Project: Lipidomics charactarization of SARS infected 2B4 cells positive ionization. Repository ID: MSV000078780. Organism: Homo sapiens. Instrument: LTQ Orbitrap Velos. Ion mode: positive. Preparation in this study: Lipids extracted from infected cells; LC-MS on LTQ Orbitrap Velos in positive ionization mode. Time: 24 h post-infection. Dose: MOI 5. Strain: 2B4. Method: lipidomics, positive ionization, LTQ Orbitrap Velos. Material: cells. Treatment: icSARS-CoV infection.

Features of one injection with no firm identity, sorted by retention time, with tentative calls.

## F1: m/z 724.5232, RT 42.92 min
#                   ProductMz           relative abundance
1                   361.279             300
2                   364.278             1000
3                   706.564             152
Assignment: Best ion formula, uncertain: C41H75NO7P+. This scan alone may not settle the call.

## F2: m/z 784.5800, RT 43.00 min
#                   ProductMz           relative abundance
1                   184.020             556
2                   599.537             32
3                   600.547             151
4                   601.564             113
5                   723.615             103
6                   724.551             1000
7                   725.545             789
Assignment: Best ion formula, uncertain: C44H83NO8P+. This scan alone may not settle the call.

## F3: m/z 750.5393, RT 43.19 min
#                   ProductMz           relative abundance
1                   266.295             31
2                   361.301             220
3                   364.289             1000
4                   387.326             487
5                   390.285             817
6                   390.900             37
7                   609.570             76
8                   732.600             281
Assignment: Best ion formula, uncertain: C43H77NO7P+. This scan alone may not settle the call.

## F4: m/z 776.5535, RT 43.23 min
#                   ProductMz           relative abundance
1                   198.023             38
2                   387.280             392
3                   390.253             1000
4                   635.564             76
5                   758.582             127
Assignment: Best ion formula, uncertain: C45H79NO7P+.

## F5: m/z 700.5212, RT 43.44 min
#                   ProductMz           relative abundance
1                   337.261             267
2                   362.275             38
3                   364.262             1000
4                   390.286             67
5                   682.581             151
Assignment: Best ion formula, uncertain: C39H75NO7P+. This scan alone may not settle the call.
Assigned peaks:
- 337.261 C20H35NO3+•
- 364.262 C25H34NO+

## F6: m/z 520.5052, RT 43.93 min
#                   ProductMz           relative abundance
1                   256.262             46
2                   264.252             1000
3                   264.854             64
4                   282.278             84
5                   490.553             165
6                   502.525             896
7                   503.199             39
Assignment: Composition C34H66NO2+; not identified further. This scan alone may not settle the call. Some main peaks are unassigned, so the spectrum may be mixed.

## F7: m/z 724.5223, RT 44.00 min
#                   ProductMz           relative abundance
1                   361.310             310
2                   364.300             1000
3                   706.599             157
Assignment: Best ion formula, uncertain: C41H75NO7P+. This scan alone may not settle the call.

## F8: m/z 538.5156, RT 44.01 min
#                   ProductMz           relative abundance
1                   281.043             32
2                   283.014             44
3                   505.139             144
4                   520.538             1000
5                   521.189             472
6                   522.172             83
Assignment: Composition C34H68NO3+; not identified further. This scan alone may not settle the call. Some main peaks are unassigned, so the spectrum may be mixed.

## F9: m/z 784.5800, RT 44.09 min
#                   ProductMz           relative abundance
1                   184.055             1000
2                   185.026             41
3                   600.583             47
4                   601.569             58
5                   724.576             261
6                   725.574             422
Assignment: Best ion formula, uncertain: C44H83NO8P+. Some main peaks are unassigned, so the spectrum may be mixed.

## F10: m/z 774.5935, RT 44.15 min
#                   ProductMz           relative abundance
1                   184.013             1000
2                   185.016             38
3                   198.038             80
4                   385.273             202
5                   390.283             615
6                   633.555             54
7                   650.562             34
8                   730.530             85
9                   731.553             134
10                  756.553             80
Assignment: Best ion formula, uncertain: C43H85NO8P+. This scan alone may not settle the call.
Assigned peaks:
- 385.273 C25H37O3+
- 633.555 C37H78O5P+
- 731.553 C41H80O8P+

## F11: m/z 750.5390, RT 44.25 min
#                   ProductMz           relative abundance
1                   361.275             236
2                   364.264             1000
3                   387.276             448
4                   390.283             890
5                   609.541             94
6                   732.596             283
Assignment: Composition C43H77NO7P+; not identified further.

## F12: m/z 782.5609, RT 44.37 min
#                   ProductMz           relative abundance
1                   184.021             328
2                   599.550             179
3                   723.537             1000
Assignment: Best ion formula, uncertain: C42H82NNaO8P+. This scan alone may not settle the call.

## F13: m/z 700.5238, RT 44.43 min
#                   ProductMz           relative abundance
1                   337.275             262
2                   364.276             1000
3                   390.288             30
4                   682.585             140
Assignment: Best ion formula, uncertain: C39H75NO7P+.

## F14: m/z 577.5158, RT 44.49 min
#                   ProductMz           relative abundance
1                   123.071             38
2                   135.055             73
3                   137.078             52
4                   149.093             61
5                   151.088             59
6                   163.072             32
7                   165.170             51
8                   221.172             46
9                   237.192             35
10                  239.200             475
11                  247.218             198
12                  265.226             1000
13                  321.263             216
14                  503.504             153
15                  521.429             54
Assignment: Composition C37H69O4+; not identified further. This scan alone may not settle the call.

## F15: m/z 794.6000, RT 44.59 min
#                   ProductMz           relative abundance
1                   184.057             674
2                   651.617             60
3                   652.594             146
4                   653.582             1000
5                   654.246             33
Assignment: Best ion formula, uncertain: C46H85NO7P+.
Assigned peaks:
- 653.582 C44H77O3+

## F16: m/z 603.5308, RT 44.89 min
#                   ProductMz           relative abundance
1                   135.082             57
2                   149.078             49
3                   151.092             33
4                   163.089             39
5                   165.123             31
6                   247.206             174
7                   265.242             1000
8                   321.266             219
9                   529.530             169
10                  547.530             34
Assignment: Composition C39H71O4+; not identified further. This scan alone may not settle the call.

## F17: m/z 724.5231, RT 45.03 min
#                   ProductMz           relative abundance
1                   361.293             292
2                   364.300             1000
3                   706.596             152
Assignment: Best ion formula, uncertain: C41H75NO7P+.

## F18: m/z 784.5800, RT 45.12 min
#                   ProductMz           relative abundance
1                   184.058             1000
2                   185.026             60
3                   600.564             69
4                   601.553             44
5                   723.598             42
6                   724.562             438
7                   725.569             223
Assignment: Best ion formula, uncertain: C44H83NO8P+. This scan alone may not settle the call.

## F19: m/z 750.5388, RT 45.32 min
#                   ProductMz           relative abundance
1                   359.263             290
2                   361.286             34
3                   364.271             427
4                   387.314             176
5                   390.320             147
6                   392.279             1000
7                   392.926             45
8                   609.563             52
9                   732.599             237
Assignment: Best ion formula, uncertain: C43H77NO7P+. This scan alone may not settle the call.
Assigned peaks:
- 392.279 C23H38NO4+
